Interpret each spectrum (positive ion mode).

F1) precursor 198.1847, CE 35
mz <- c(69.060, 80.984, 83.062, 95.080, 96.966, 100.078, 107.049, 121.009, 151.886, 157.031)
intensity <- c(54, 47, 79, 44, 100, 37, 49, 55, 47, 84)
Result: Best ion formula, uncertain: C12H24NO+. This scan alone may not settle the call. Much of the strong signal is not assigned to this ion. Observed at 10.4 min.

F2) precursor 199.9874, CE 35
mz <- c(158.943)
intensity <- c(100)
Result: Likely inorganic or metal-containing ion. This scan alone may not settle the call. Confidence 0.78. Observed at 10.4 min.

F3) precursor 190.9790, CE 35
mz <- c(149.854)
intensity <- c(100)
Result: Likely inorganic or metal-containing ion. Confidence 0.65. Observed at 10.4 min.

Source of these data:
Listed for the study as a whole: Petroselinum crispum, blank sample
Mass spectrometer: LTQ-FT (Thermo Fisher Scientific)
This injection: treatment: cultivation shelf grown; organism: Petroselinum crispum; tissue: shoot; cultivar: Paramount
Dataset: LC-MS analysis of parsley
